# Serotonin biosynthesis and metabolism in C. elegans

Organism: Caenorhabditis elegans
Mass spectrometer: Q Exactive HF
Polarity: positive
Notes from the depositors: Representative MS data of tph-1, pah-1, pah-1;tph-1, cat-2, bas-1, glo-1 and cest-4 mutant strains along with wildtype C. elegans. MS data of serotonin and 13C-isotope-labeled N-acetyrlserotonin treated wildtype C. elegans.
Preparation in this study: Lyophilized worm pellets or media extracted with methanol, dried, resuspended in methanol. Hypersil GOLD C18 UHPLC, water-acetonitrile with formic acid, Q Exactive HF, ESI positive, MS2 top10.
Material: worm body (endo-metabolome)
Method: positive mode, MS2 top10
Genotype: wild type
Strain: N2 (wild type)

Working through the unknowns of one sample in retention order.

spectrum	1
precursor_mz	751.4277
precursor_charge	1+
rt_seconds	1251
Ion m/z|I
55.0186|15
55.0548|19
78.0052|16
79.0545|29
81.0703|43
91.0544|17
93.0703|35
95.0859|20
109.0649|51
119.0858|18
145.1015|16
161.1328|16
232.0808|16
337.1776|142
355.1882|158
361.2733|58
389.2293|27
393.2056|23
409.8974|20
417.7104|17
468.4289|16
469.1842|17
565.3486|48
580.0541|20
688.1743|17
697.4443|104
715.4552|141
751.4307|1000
Small ions: 161.1328 C12H17+, 145.1015 C11H13+, 119.0858 C9H11+, 109.0649 C7H9O+, 95.0859 C7H11+, 93.0703 C7H9+, 91.0544 C7H7+, 81.0703 C6H9+, 79.0545 C6H7+, 55.0548 C4H7+.

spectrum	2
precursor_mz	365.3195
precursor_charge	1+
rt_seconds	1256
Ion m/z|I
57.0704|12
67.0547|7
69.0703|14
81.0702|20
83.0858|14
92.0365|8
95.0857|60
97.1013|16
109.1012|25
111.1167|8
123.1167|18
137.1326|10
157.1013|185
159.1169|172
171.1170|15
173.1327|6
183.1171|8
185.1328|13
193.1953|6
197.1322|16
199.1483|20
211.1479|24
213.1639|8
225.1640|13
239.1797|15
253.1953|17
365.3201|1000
Best ion formula, uncertain: C27H41+. Estimated probability 0.78.
Peak formulas, by exact mass: m/z 365.3201 C27H41+ precursor; m/z 253.1953 C19H25+; m/z 239.1797 C18H23+; m/z 225.1640 C17H21+; m/z 213.1639 C16H21+; m/z 211.1479 C16H19+; m/z 199.1483 C15H19+; m/z 197.1322 C15H17+; m/z 185.1328 C14H17+; m/z 183.1171 C14H15+; m/z 171.1170 C13H15+; m/z 159.1169 C12H15+; m/z 157.1013 C12H13+; m/z 137.1326 C10H17+; m/z 123.1167 C9H15+; m/z 111.1167 C8H15+; m/z 109.1012 C8H13+; m/z 97.1013 C7H13+; m/z 95.0857 C7H11+; m/z 83.0858 C6H11+; m/z 81.0702 C6H9+; m/z 69.0703 C5H9+; m/z 57.0704 C4H9+

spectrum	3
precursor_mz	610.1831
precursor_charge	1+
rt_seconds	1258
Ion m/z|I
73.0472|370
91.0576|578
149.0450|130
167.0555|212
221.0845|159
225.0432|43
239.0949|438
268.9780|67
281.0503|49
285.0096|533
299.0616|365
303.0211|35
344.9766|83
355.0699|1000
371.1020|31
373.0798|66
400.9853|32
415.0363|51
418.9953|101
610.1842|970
Reads as siloxane background ion. Estimated probability 0.95.

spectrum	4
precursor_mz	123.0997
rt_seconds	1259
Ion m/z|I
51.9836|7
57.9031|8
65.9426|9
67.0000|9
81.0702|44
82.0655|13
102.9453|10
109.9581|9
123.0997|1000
No annotation.

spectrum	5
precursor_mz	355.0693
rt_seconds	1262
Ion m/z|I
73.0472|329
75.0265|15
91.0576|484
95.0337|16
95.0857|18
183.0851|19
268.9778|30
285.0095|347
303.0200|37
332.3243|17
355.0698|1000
Reads as siloxane background ion. Estimated probability 0.95.

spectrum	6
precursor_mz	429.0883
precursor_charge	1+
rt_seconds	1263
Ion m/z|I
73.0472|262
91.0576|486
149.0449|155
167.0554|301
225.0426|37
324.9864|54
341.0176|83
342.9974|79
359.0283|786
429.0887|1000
Reads as siloxane background ion. Estimated probability 0.95.

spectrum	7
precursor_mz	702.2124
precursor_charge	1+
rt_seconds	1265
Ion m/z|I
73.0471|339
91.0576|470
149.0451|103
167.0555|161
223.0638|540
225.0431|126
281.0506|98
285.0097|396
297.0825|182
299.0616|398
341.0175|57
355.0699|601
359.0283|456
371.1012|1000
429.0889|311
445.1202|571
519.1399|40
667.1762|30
Reads as siloxane background ion. Estimated probability 0.95.

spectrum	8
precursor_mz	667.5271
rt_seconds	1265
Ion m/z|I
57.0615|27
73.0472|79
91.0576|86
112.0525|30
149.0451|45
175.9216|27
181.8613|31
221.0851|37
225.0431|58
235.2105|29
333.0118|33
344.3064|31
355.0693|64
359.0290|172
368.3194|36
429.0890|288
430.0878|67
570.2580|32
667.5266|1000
Reads as siloxane background ion. Estimated probability 0.95.

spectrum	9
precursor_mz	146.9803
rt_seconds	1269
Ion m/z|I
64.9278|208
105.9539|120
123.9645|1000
Reads as magnesium adduct ion (MgC2H4N2O2Cl+). Estimated probability 0.69.

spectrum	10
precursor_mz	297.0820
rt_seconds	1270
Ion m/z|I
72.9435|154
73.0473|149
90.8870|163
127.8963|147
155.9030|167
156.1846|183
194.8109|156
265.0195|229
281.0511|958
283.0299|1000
Best ion formula, uncertain: C12H13F3N2NaO2+. Some main peaks are unassigned, so the spectrum may be mixed.

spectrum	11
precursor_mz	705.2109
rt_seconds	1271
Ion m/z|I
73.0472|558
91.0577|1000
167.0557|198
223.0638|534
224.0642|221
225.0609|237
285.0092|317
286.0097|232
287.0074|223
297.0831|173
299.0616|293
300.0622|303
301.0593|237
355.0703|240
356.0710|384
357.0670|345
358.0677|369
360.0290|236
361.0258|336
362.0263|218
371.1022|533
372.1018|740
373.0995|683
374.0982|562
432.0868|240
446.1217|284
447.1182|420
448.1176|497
Not annotated.

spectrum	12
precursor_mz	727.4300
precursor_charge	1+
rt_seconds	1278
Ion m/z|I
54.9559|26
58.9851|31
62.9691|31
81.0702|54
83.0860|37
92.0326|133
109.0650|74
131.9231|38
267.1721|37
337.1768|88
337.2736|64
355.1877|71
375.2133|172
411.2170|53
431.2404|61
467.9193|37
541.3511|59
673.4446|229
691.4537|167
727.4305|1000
Best ion formula, uncertain: C41H65ClNaO7+. A better scan would help confirm this. Estimated probability 0.70.
Peak formulas, by exact mass: m/z 727.4305 C41H65ClNaO7+ precursor; m/z 691.4537 C41H64NaO7+ (HCl lost); m/z 431.2404 C23H36NaO6+; m/z 411.2170 C25H31O5+; m/z 375.2133 C20H32NaO5+; m/z 337.2736 C21H37O3+; m/z 109.0650 C7H9O+; m/z 83.0860 C6H11+; m/z 81.0702 C6H9+

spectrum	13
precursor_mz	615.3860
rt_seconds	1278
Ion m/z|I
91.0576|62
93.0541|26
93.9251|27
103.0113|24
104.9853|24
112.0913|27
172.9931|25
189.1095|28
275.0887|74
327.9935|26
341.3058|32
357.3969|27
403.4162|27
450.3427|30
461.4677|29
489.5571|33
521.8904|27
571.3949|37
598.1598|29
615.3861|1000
Best ion formula, uncertain: C34H56NaO8+.

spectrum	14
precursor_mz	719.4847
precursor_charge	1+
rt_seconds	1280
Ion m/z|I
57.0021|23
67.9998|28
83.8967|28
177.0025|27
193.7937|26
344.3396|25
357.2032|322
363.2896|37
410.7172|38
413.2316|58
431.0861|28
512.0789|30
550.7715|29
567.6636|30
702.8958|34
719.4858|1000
Tentative formulas, best first: C38H72O10P+, score 0.22.

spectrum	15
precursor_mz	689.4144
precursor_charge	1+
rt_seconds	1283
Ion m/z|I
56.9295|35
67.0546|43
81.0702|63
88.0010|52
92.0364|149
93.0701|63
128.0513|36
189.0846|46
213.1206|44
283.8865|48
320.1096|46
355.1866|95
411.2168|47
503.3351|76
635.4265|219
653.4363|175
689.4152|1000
Small ions: 93.0701 C7H9+, 81.0702 C6H9+, 67.0546 C5H7+.

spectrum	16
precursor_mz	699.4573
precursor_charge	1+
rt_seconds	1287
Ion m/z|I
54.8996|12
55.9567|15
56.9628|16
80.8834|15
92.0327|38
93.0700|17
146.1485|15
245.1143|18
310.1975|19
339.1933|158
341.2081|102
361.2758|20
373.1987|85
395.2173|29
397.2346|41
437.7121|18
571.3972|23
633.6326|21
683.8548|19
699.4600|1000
Small ions: 93.0700 C7H9+. Tentative formulas, best first: C40H63N2O8+, score 0.12.

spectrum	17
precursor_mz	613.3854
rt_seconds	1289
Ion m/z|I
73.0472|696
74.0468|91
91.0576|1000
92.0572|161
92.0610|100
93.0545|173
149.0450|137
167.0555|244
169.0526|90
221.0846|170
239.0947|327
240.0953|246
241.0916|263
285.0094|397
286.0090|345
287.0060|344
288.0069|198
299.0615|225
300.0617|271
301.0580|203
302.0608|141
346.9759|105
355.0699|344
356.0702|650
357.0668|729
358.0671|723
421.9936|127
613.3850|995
Small ions: 149.0450 C5H9O5+, 93.0545 C3H9O3+.

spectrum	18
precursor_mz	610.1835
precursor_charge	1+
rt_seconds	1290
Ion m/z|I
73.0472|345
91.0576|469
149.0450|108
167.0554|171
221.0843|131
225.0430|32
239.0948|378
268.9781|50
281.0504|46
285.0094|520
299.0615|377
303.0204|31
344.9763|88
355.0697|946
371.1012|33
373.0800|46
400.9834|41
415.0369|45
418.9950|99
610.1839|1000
Reads as siloxane background ion. Estimated probability 0.95.

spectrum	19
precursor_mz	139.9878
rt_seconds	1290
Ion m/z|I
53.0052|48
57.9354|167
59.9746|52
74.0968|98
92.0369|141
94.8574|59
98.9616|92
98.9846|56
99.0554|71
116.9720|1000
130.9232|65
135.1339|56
Reads as inorganic or metal-containing ion. A better scan would help confirm this. Estimated probability 0.78.
